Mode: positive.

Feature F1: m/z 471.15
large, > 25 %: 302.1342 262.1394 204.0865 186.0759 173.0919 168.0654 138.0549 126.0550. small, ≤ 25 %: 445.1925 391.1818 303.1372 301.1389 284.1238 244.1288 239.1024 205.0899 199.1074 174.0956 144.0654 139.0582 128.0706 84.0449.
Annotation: By mass alone: 173.0919 C7H13N2O3+, 144.0654 C6H10NO3+, 128.0706 C6H10NO2+, 126.0550 C6H8NO2+, 84.0449 C4H6NO+. RT = 334 s

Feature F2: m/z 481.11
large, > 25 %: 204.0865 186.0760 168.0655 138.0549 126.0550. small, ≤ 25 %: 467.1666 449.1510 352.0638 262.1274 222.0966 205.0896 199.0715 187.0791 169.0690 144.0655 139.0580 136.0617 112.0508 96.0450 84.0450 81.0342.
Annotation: By mass alone: 144.0655 C6H10NO3+, 138.0549 C7H8NO2+, 136.0617 C5H6N5+, 126.0550 C6H8NO2+, 112.0508 C4H6N3O+, 84.0450 C4H6NO+. RT = 335 s

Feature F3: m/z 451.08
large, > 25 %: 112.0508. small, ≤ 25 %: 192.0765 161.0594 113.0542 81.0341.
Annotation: By mass alone: 112.0508 C4H6N3O+, 81.0341 C5H5O+. RT = 336 s

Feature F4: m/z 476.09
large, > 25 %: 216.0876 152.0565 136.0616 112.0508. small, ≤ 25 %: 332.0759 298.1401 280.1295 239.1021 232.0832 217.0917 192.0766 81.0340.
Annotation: By mass alone: 112.0508 C4H6N3O+, 81.0340 C5H5O+. RT = 327 s

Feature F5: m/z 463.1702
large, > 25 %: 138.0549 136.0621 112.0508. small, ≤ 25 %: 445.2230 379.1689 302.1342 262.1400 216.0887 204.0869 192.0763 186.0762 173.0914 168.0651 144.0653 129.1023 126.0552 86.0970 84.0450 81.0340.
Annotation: By mass alone: 138.0549 C7H8NO2+, 136.0621 C5H6N5+, 129.1023 C6H13N2O+, 126.0552 C6H8NO2+, 112.0508 C4H6N3O+, 86.0970 C5H12N+, 81.0340 C5H5O+. RT = 334 s

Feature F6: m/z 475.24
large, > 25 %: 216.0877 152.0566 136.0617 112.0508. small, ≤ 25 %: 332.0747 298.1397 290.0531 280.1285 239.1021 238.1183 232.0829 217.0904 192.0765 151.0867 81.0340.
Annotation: By mass alone: 136.0617 C5H6N5+, 112.0508 C4H6N3O+, 81.0340 C5H5O+. RT = 327 s

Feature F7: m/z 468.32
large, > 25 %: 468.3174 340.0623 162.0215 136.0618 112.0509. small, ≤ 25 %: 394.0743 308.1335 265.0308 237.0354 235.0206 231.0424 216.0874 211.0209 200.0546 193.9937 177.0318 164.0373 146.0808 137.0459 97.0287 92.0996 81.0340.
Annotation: By mass alone: 137.0459 C5H5N4O+, 136.0618 C5H6N5+, 112.0509 C4H6N3O+, 97.0287 C5H5O2+, 81.0340 C5H5O+. RT = 327 s

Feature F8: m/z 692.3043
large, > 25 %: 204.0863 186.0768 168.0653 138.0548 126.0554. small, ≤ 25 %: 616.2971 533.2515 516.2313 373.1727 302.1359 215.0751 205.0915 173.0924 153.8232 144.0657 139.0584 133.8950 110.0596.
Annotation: By mass alone: 173.0924 C7H13N2O3+, 144.0657 C6H10NO3+, 126.0554 C6H8NO2+. RT = 333 s

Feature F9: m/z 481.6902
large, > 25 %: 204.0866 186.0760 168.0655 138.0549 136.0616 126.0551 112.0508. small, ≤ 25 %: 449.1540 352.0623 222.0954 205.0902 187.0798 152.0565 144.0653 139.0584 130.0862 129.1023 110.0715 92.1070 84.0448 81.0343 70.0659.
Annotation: By mass alone: 138.0549 C7H8NO2+, 129.1023 C6H13N2O+, 126.0551 C6H8NO2+, 112.0508 C4H6N3O+, 84.0448 C4H6NO+, 81.0343 C5H5O+, 70.0659 C4H8N+. RT = 336 s

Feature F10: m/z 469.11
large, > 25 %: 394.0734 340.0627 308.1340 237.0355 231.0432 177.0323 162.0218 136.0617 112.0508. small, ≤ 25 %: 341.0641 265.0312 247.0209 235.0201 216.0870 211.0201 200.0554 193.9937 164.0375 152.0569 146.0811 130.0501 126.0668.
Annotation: By mass alone: 146.0811 C6H12NO3+, 136.0617 C5H6N5+, 130.0501 C5H8NO3+, 126.0668 C5H8N3O+, 112.0508 C4H6N3O+. RT = 324 s

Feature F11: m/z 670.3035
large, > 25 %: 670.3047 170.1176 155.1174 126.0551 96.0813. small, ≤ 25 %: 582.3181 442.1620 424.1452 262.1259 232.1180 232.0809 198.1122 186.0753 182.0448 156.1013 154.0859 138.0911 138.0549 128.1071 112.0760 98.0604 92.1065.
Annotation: By mass alone: 138.0549 C7H8NO2+, 128.1071 C7H14NO+, 126.0551 C6H8NO2+, 112.0760 C6H10NO+, 98.0604 C5H8NO+, 96.0813 C6H10N+. RT = 329 s

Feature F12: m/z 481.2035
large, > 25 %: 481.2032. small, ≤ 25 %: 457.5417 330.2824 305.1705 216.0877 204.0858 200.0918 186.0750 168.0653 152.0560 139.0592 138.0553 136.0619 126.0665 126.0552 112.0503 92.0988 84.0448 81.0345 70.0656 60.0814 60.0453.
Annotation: By mass alone: 138.0553 C7H8NO2+, 136.0619 C5H6N5+, 126.0665 C5H8N3O+, 126.0552 C6H8NO2+, 84.0448 C4H6NO+, 70.0656 C4H8N+, 60.0814 C3H10N+. RT = 329 s

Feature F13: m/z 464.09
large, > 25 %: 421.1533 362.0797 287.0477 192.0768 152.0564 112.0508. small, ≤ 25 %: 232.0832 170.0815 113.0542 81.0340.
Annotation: By mass alone: 112.0508 C4H6N3O+, 81.0340 C5H5O+. RT = 325 s

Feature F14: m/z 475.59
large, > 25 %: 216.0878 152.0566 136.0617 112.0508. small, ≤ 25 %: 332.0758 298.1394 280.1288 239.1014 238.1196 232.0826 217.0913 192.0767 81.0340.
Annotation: By mass alone: 112.0508 C4H6N3O+, 81.0340 C5H5O+. RT = 325 s

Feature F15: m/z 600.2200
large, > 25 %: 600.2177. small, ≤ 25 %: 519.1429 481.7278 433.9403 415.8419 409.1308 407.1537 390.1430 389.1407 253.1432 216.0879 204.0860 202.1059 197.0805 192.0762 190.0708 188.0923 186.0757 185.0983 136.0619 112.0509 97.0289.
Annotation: By mass alone: 136.0619 C5H6N5+, 112.0509 C4H6N3O+, 97.0289 C5H5O2+. RT = 331 s

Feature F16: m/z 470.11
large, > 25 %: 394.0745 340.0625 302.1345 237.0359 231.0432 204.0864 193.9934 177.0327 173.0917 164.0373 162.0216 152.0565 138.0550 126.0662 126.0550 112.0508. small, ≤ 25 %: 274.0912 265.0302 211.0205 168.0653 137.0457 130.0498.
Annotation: By mass alone: 138.0550 C7H8NO2+, 130.0498 C5H8NO3+, 126.0662 C5H8N3O+, 126.0550 C6H8NO2+, 112.0508 C4H6N3O+. RT = 325 s

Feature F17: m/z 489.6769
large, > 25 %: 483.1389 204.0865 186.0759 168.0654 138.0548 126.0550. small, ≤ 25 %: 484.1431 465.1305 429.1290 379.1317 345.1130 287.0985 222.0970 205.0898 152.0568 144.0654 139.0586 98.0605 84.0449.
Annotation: By mass alone: 144.0654 C6H10NO3+, 126.0550 C6H8NO2+, 98.0605 C5H8NO+, 84.0449 C4H6NO+. RT = 333 s

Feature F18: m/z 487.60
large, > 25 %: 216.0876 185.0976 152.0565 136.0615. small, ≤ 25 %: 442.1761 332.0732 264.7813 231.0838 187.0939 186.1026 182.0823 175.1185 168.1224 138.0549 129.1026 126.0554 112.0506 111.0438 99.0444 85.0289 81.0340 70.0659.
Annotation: By mass alone: 138.0549 C7H8NO2+, 129.1026 C6H13N2O+, 126.0554 C6H8NO2+, 112.0506 C4H6N3O+, 99.0444 C5H7O2+, 85.0289 C4H5O2+, 81.0340 C5H5O+, 70.0659 C4H8N+. RT = 331 s

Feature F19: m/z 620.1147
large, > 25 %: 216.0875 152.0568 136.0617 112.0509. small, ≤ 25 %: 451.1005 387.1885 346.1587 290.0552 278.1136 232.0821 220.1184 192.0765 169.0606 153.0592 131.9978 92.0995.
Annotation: By mass alone: 136.0617 C5H6N5+, 112.0509 C4H6N3O+. RT = 330 s

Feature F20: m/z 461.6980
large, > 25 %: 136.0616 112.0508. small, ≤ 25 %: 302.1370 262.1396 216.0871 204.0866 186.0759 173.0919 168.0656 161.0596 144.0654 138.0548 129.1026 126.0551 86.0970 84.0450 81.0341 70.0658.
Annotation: By mass alone: 168.0656 C8H10NO3+, 144.0654 C6H10NO3+, 129.1026 C6H13N2O+, 126.0551 C6H8NO2+, 112.0508 C4H6N3O+, 81.0341 C5H5O+. RT = 335 s

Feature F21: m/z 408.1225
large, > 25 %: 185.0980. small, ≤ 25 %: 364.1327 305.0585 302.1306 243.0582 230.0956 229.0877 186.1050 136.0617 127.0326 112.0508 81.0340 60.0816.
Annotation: By mass alone: 136.0617 C5H6N5+, 112.0508 C4H6N3O+, 81.0340 C5H5O+. RT = 326 s

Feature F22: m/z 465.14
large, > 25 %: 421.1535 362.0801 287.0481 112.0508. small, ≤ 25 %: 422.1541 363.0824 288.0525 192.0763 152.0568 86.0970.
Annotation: By mass alone: 112.0508 C4H6N3O+, 86.0970 C5H12N+. RT = 324 s

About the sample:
Species: Theonella swinhoei
Mass spectrometer: Q Exactive
Preparation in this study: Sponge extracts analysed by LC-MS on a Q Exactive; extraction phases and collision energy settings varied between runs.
Material: sponge tissue
Title: Theonella swinhoei (white chemotype)
